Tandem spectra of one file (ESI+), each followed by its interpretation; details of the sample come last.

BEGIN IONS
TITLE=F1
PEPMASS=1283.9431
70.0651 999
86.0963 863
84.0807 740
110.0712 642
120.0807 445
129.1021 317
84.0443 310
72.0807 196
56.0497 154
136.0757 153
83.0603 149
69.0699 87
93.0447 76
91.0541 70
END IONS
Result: Low-mass fragments fit 136.0757 C8H10NO+, 129.1021 C6H13N2O+, 120.0807 C8H10N+, 110.0712 C5H8N3+, 93.0447 C5H5N2+, 91.0541 C7H7+, 86.0963 C5H12N+, 84.0807 C5H10N+, 84.0443 C4H6NO+, 83.0603 C4H7N2+, 72.0807 C4H10N+, 70.0651 C4H8N+, 69.0699 C5H9+, 56.0497 C3H6N+. Often a marker: 136.0757 (tyrosine immonium), 120.0807 (phenylalanine immonium), 110.0712 (histidine immonium); isomers are possible. Observed at 4.7 min.

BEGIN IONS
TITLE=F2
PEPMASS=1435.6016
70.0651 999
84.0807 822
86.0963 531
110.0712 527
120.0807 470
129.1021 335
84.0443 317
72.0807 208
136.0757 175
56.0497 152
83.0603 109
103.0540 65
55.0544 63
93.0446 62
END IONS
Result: Tentatively Dota-tate, CC(O)C(NC(=O)C1CSSCC(NC(=O)C(Cc2ccccc2)NC(=O)CN2CCN(CC(=O)O)CCN(CC(=O)O)CCN(CC(=O)O)CC2)C(=O)NC(Cc2ccc(O)cc2)C(=O)NC(Cc2c[nH]c3ccccc23)C(=O)NC(CCCCN)C(=O)NC(C(C)O)C(=O)N1)C(=O)O or a related isomer (C65H90N14O19S2, [M+H]+). Observed at 4.8 min.
Ranked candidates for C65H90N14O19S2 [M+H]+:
- Dota-tate, CC(O)C(NC(=O)C1CSSCC(NC(=O)C(Cc2ccccc2)NC(=O)CN2CCN(CC(=O)O)CCN(CC(=O)O)CCN(CC(=O)O)CC2)C(=O)NC(Cc2ccc(O)cc2)C(=O)NC(Cc2c[nH]c3ccccc23)C(=O)NC(CCCCN)C(=O)NC(C(C)O)C(=O)N1)C(=O)O, p=27%
- something else, p=73%
Peak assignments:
- m/z 55.0544 C4H7+
- m/z 56.0497 C3H6N+
- m/z 70.0651 C4H8N+
- m/z 72.0807 C4H10N+
- m/z 83.0603 C4H7N2+
- m/z 84.0443 C4H6NO+
- m/z 84.0807 C5H10N+
- m/z 86.0963 C5H12N+
- m/z 93.0446 C5H5N2+
- m/z 103.0540 C8H7+
- m/z 110.0712 C5H8N3+
- m/z 120.0807 C8H10N+
- m/z 129.1021 C6H13N2O+
- m/z 136.0757 C8H10NO+

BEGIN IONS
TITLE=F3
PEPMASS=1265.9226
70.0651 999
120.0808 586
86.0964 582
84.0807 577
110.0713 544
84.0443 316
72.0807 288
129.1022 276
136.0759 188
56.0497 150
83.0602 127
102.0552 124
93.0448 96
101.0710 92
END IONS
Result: Low-mass fragments fit 136.0759 C8H10NO+, 129.1022 C6H13N2O+, 120.0808 C8H10N+, 110.0713 C5H8N3+, 102.0552 C4H8NO2+, 101.0710 C4H9N2O+, 93.0448 C5H5N2+, 86.0964 C5H12N+, 84.0807 C5H10N+, 84.0443 C4H6NO+, 83.0602 C4H7N2+, 72.0807 C4H10N+, 70.0651 C4H8N+, 56.0497 C3H6N+. Often a marker: 136.0759 (tyrosine immonium), 120.0808 (phenylalanine immonium), 110.0713 (histidine immonium); isomers are possible. Observed at 4.9 min.

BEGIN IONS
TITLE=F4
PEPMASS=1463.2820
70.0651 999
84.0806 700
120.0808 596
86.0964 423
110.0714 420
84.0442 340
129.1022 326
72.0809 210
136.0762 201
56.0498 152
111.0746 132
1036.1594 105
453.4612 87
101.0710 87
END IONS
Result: Low-mass fragments fit 136.0762 C8H10NO+, 129.1022 C6H13N2O+, 120.0808 C8H10N+, 110.0714 C5H8N3+, 101.0710 C4H9N2O+, 86.0964 C5H12N+, 84.0806 C5H10N+, 84.0442 C4H6NO+, 72.0809 C4H10N+, 70.0651 C4H8N+, 56.0498 C3H6N+. Often a marker: 136.0762 (tyrosine immonium), 120.0808 (phenylalanine immonium), 110.0714 (histidine immonium); isomers are possible. Observed at 5.2 min.

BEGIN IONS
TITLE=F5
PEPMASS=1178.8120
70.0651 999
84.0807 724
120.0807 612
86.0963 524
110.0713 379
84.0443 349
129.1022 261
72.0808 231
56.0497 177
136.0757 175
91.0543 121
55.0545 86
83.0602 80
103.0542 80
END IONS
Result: Low-mass fragments fit 136.0757 C8H10NO+, 129.1022 C6H13N2O+, 120.0807 C8H10N+, 110.0713 C5H8N3+, 103.0542 C8H7+, 91.0543 C7H7+, 86.0963 C5H12N+, 84.0807 C5H10N+, 84.0443 C4H6NO+, 83.0602 C4H7N2+, 72.0808 C4H10N+, 70.0651 C4H8N+, 56.0497 C3H6N+, 55.0545 C4H7+. Often a marker: 136.0757 (tyrosine immonium), 120.0807 (phenylalanine immonium), 110.0713 (histidine immonium); isomers are possible. Observed at 5.0 min.

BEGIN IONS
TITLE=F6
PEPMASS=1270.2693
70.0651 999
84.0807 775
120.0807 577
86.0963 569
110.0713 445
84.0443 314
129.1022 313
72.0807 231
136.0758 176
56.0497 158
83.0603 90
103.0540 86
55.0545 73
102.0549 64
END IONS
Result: Low-mass fragments fit 136.0758 C8H10NO+, 129.1022 C6H13N2O+, 120.0807 C8H10N+, 110.0713 C5H8N3+, 103.0540 C8H7+, 102.0549 C4H8NO2+, 86.0963 C5H12N+, 84.0807 C5H10N+, 84.0443 C4H6NO+, 83.0603 C4H7N2+, 72.0807 C4H10N+, 70.0651 C4H8N+, 56.0497 C3H6N+, 55.0545 C4H7+. Often a marker: 136.0758 (tyrosine immonium), 120.0807 (phenylalanine immonium), 110.0713 (histidine immonium); isomers are possible. Observed at 4.9 min.

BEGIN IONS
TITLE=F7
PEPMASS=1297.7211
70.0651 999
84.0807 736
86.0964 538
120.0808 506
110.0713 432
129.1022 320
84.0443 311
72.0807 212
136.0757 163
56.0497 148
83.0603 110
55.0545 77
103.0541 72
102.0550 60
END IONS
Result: Low-mass fragments fit 136.0757 C8H10NO+, 129.1022 C6H13N2O+, 120.0808 C8H10N+, 110.0713 C5H8N3+, 103.0541 C8H7+, 102.0550 C4H8NO2+, 86.0964 C5H12N+, 84.0807 C5H10N+, 84.0443 C4H6NO+, 83.0603 C4H7N2+, 72.0807 C4H10N+, 70.0651 C4H8N+, 56.0497 C3H6N+, 55.0545 C4H7+. Often a marker: 136.0757 (tyrosine immonium), 120.0808 (phenylalanine immonium), 110.0713 (histidine immonium); isomers are possible. Observed at 4.8 min.

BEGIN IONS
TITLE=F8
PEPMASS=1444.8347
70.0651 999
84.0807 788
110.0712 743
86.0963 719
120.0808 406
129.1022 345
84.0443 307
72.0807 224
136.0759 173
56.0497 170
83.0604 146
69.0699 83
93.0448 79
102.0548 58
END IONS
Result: Low-mass fragments fit 136.0759 C8H10NO+, 129.1022 C6H13N2O+, 120.0808 C8H10N+, 110.0712 C5H8N3+, 102.0548 C4H8NO2+, 93.0448 C5H5N2+, 86.0963 C5H12N+, 84.0807 C5H10N+, 84.0443 C4H6NO+, 83.0604 C4H7N2+, 72.0807 C4H10N+, 70.0651 C4H8N+, 69.0699 C5H9+, 56.0497 C3H6N+. Often a marker: 136.0759 (tyrosine immonium), 120.0808 (phenylalanine immonium), 110.0712 (histidine immonium); isomers are possible. Observed at 4.7 min.

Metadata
Organism or sample type: Mus musculus
Acquired on: Q Exactive
This injection: extract: 70% methanol; material: blood serum
Project: BAAT knockout mouse metabolome
Accession: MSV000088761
